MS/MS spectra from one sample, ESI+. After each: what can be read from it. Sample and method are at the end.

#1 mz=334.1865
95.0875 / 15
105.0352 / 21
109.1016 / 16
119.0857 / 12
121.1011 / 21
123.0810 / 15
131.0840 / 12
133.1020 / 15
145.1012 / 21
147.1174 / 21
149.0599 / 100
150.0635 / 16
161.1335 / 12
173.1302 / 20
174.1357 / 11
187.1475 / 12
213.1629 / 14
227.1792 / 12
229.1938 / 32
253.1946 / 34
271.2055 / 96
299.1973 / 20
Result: Small ions: 133.1020 C10H13+, 123.0810 C8H11O+, 121.1011 C9H13+, 119.0857 C9H11+, 109.1016 C8H13+. Formula: undetermined. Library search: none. tR 4.4 min.

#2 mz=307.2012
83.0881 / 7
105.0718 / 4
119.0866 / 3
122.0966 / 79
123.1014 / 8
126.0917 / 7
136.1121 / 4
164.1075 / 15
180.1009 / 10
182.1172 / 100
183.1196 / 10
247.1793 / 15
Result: Ion formula probably C17H27N2O3+. Estimated probability 0.51. tR 4.4 min.
Annotated peaks: m/z 122.0966 C8H12N+; m/z 126.0917 C7H12NO+; m/z 136.1121 C9H14N+; m/z 164.1075 C10H14NO+; m/z 182.1172 C10H16NO2+; m/z 247.1793 C15H23N2O+ (C2H4O2 lost)

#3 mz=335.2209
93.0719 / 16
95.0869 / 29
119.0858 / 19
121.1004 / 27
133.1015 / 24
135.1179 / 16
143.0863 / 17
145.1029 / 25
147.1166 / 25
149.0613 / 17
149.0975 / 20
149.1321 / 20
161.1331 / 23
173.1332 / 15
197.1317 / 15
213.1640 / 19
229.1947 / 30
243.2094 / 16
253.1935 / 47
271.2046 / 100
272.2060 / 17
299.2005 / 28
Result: Ion C20H31O4+, likely [M+H]+ of C20H30O4; structure open. Estimated probability 0.77. tR 4.4 min.
Structure candidates for C20H30O4 [M+H]+, most likely first: C=CC1(C)CC(O)C2(CCC3C(C)(C(=O)O)CCCC3(C)C2=O)C1 16%; not listed 84%
Annotated peaks: m/z 119.0858 C9H11+; m/z 121.1004 C9H13+; m/z 133.1015 C10H13+; m/z 143.0863 C11H11+; m/z 147.1166 C11H15+; m/z 149.1321 C11H17+; m/z 161.1331 C12H17+; m/z 173.1332 C13H17+; m/z 213.1640 C16H21+; m/z 229.1947 C17H25+; m/z 243.2094 C18H27+ (C2H4O4 lost); m/z 271.2046 C19H27O+ (CH2O2 + H2O lost); m/z 299.2005 C20H27O2+ (2 H2O lost)

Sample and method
Organism: Homo sapiens
Mass spectrometer: maXis
Preparation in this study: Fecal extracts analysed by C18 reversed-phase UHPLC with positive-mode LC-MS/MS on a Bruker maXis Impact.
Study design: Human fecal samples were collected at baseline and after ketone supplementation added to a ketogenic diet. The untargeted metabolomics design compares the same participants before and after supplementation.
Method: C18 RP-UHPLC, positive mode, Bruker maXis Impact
Treatment: ketone supplementation with ketogenic diet
Material: feces
Time: post supplementation
Project: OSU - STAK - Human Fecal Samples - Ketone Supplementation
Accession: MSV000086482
